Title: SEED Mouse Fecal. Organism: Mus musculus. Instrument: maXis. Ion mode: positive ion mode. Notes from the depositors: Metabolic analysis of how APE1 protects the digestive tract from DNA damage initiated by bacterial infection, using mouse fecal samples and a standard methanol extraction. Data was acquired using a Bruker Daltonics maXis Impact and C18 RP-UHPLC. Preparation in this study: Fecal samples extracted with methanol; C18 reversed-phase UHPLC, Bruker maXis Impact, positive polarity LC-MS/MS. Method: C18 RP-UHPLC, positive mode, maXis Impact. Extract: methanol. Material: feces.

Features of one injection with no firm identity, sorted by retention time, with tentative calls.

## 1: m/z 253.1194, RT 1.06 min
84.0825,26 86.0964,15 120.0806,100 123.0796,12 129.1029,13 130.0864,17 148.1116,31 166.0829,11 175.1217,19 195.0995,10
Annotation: C12H17N2O4+; most likely C12H16N2O4 as [M+H]+. No structure assigned. A better scan would help confirm this. Estimated probability 0.83.

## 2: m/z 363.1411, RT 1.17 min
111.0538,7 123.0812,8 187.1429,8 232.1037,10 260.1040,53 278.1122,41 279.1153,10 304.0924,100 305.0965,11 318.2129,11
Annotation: No confident formula. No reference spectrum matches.

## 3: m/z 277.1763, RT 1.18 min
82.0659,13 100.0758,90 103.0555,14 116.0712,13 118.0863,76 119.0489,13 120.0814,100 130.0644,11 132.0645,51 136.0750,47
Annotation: C12H25N2O5+; most likely C12H24N2O5 as [M+H]+. No structure assigned. A better scan would help confirm this. Estimated probability 0.77.

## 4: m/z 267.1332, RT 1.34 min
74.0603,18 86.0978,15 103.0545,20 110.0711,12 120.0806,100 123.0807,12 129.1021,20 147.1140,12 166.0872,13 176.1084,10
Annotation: [M+H]+ of C13H18N2O4; a weak lead is H-Thr-Phe-OH, CC(O)C(N)C(=O)NC(Cc1ccccc1)C(=O)O or something close to it. Estimated probability 0.56.
Possible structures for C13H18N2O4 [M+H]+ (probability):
  H-Thr-Phe-OH, CC(O)C(N)C(=O)NC(Cc1ccccc1)C(=O)O, p=22%
  COCC(N)C(=O)NC(Cc1ccccc1)C(=O)O, p=5%
  none of these, p=73%

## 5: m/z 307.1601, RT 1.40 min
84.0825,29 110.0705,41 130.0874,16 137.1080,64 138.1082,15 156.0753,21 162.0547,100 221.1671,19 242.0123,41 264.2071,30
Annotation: Tentative composition C14H24N2NaO4+. Another ion of the same compound would help confirm this. Estimated probability 0.63.

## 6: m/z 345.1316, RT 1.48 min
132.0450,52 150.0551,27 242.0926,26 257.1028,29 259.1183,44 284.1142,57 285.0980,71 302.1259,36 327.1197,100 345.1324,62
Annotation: Losses from the precursor: H2O to 327.1197, HNCO to 302.1259. Candidate ion formulas, none certain: C20H17N4O2+ (score 0.58, explains 97%). Top candidate: [M+H]+ of C20H16N4O2. If C20H17N4O2+: peaks explained: 327.1197 C20H15N4O+, 302.1259 C19H16N3O+, 285.0980 C19H13N2O+, 284.1142 C19H14N3+, 150.0551 C8H8NO2+, 132.0450 C8H6NO+. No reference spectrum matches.

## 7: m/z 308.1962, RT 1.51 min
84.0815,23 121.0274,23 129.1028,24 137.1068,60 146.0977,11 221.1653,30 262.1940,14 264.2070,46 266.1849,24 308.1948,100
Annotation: Losses from the precursor: C2H2O to 266.1849, CO2 to 264.2070. C16H26N3O3+; most likely C16H25N3O3 as [M+H]+. No structure assigned. A better scan would help confirm this. Estimated probability 0.73.

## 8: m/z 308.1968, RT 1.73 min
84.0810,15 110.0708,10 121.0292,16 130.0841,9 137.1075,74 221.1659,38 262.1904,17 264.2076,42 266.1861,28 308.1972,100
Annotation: Losses from the precursor: C2H2O to 266.1861, CO2 to 264.2076, CH2O2 to 262.1904. C16H26N3O3+; most likely C16H25N3O3 as [M+H]+. No structure assigned. Likely class: Carboxylic acids and derivatives. A better scan would help confirm this. Estimated probability 0.74.

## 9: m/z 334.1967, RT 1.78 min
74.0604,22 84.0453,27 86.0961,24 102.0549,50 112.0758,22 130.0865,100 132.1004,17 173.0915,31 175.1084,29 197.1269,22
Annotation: Low-mass fragments fit 102.0549 C4H8NO2+, 86.0961 C5H12N+, 84.0453 C4H6NO+, 74.0604 C3H8NO+. Candidate ion formulas, none certain: C14H28N3O6+ (score 0.08, explains 100%). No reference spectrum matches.

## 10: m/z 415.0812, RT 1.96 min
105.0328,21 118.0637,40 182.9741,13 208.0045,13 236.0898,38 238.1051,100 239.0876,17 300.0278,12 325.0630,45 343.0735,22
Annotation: Candidate ion formulas, none certain: C16H19N2O9S+ (score 0.12, explains 100%). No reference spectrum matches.

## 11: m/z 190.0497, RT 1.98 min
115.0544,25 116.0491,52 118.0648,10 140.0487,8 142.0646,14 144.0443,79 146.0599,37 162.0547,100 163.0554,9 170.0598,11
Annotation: Losses from the precursor: CO to 162.0547, CO2 to 146.0599, CH2O2 to 144.0443, C2H2O3 to 116.0491. Peaks explained: 162.0547 C9H8NO2+, 146.0599 C9H8NO+, 144.0443 C9H6NO+, 118.0648 C8H8N+, 116.0491 C8H6N+, 115.0544 C9H7+. Tentatively Kynurenic acid, O=C(O)c1cc(=O)c2ccccc2[nH]1 (C10H7NO3, [M+H]+). Likely class: Quinolines and derivatives. Estimated probability 0.67.
Possible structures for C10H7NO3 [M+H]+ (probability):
  Kynurenic acid, O=C(O)c1cc(=O)c2ccccc2[nH]1, p=67%
  8-hydroxy-2-quinolinecarboxylic acid, O=C(O)c1ccc2cccc(O)c2n1, p=5%
  none of these, p=28%

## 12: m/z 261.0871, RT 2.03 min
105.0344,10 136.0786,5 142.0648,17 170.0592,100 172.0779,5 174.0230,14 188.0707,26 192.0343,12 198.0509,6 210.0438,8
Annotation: Fragment formulas: 188.0707 C11H10NO2+, 170.0592 C11H8NO+, 142.0648 C10H8N+, 105.0344 C7H5O+. Tentatively O=C(O)C1Cc2c([nH]c3ccccc23)C(C(=O)O)N1 (C13H12N2O4, [M+H]+). Estimated probability 0.54.
Possible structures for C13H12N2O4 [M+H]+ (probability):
  O=C(O)C1Cc2c([nH]c3ccccc23)C(C(=O)O)N1, p=54%
  none of these, p=46%

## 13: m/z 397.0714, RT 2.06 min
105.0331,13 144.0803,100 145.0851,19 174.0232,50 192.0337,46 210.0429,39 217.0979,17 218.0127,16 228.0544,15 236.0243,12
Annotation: Candidate ion formulas, none certain: C11H18N4O10P+ (score 0.12, explains 93%). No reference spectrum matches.

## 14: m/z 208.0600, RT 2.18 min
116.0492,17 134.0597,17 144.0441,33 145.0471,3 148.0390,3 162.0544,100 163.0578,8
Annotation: Losses from the precursor: CH2O2 to 162.0544, CH2O2 + H2O to 144.0441, C2H2O3 to 134.0597. Ion formula C10H10NO4+; adduct and structure open. Likely class: Indoles and derivatives. A better scan would help confirm this. Estimated probability 0.98.

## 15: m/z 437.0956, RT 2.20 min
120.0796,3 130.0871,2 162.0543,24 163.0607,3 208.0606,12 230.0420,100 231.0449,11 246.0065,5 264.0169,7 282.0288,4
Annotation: Tentative composition C20H18N2NaO8+. Estimated probability 0.87.

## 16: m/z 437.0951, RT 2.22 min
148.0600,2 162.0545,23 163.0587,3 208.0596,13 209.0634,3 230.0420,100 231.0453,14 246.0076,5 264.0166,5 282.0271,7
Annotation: Tentative composition C20H18N2NaO8+. Estimated probability 0.87.

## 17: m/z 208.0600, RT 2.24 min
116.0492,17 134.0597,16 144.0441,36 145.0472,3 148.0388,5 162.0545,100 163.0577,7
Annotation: Losses from the precursor: CH2O2 to 162.0545, CH2O2 + H2O to 144.0441, C2H2O3 to 134.0597. Ion formula C10H10NO4+; adduct and structure open. A better scan would help confirm this. Estimated probability 0.95.

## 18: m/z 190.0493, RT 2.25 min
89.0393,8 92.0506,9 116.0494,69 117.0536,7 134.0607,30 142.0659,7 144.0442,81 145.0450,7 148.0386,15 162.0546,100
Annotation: Likely metal adduct ion. Estimated probability 0.68.

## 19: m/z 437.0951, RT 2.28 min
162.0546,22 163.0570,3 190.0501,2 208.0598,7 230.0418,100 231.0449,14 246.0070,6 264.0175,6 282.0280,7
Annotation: Fragments: 208.0598 C10H10NO4+, 162.0546 C9H8NO2+. Tentative composition C20H18N2NaO8+. Estimated probability 0.87.

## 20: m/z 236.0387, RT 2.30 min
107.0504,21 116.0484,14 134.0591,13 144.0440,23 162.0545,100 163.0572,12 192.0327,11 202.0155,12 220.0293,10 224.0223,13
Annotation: Candidate ion formulas, none certain: C11H10NO3S+ (score 0.12, explains 61%). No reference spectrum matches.

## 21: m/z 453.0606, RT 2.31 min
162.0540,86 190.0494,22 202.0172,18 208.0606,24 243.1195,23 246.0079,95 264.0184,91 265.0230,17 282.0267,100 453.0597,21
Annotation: Candidate ion formulas, none certain: C15H21N2O10S2+ (score 0.23, explains 97%). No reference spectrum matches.

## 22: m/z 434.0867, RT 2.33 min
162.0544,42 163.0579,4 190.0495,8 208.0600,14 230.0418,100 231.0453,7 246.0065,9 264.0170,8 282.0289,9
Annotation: Candidate ion formulas, none certain: C20H20NO8S+ (score 0.28, explains 100%). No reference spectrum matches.

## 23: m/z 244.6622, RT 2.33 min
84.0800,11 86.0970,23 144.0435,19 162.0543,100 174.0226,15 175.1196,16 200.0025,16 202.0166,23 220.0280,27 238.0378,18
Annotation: No confident formula. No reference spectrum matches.

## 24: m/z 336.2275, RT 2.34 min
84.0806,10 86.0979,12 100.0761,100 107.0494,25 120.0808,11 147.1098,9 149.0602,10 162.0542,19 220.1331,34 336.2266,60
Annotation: C18H30N3O3+; most likely C18H29N3O3 as [M+H]+. No structure assigned. A better scan would help confirm this. Estimated probability 0.92.
Possible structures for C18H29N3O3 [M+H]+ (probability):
  CC(=O)NCCCCNCCCNC(=O)CCc1ccc(O)cc1 (in silico), p=20%
  none of these, p=80%

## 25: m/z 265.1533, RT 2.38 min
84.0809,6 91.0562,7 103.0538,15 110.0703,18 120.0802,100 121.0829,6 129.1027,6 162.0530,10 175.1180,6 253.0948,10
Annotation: Assigned ions: 162.0530 C9H8NO2+, 129.1027 C6H13N2O+, 120.0802 C8H10N+, 103.0538 C8H7+, 84.0809 C5H10N+. C14H21N2O3+; most likely C14H20N2O3 as [M+H]+. No structure assigned. Estimated probability 0.88.
Possible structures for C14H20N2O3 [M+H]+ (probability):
  Phenylalanylvaline, CC(C)C(NC(=O)C(N)Cc1ccccc1)C(=O)O, p=26%
  Valylphenylalanine, CC(C)C(N)C(=O)NC(Cc1ccccc1)C(=O)O, p=8%
  none of these, p=66%

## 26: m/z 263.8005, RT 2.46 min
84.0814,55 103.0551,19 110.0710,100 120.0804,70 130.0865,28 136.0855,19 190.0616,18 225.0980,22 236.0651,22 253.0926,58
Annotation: No confident formula. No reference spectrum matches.

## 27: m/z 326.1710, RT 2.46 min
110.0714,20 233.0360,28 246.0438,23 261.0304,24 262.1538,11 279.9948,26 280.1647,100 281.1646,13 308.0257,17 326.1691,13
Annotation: Losses from the precursor: CH2O2 to 280.1647, CH2O2 + H2O to 262.1538. Tentative composition C15H24N3O5+. A better scan would help confirm this.

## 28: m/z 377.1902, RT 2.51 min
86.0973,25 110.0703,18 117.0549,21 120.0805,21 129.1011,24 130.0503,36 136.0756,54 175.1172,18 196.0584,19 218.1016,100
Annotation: C16H29N2O8+; most likely C16H28N2O8 as [M+H]+. No structure assigned. A better scan would help confirm this. Estimated probability 0.90.

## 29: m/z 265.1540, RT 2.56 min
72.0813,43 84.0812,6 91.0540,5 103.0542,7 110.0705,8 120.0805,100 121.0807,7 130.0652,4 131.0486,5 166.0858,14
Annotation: C14H21N2O3+; most likely C14H20N2O3 as [M+H]+. No structure assigned. Likely class: Carboxylic acids and derivatives. Estimated probability 0.95.
Possible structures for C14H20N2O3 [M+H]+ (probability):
  Valylphenylalanine, CC(C)C(N)C(=O)NC(Cc1ccccc1)C(=O)O, p=10%
  none of these, p=90%

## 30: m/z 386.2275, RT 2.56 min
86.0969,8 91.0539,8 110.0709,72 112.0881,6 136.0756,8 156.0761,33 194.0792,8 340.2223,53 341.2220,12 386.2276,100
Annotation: Losses from the precursor: CH2O2 to 340.2223. Tentative composition C18H32N3O6+. Likely class: Carboxylic acids and derivatives. A better scan would help confirm this. Estimated probability 0.87.

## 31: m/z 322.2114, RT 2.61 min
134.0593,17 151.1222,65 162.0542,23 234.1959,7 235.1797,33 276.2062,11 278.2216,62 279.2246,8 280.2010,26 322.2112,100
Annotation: Losses from the precursor: C2H2O to 280.2010, CO2 to 278.2216, CH2O2 to 276.2062. Ion formula C17H28N3O3+; adduct and structure open. A better scan would help confirm this. Estimated probability 0.91.

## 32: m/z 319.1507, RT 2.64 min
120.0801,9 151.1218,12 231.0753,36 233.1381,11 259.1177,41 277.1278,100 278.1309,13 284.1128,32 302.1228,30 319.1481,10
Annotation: Losses from the precursor: NH3 to 302.1228, H2O + NH3 to 284.1128. Tentative composition C14H19N6O3+. A better scan would help confirm this. Estimated probability 0.73.

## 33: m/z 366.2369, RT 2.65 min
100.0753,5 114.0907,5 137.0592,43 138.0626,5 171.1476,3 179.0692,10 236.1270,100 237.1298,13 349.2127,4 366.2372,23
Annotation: C19H32N3O4+; most likely C19H31N3O4 as [M+H]+. No structure assigned. Estimated probability 0.77.

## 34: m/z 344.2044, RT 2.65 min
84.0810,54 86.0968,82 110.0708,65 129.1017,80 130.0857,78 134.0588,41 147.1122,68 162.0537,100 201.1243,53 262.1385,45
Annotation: Low-mass fragments fit 86.0968 C5H12N+, 84.0810 C5H10N+. No confident formula. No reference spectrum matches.
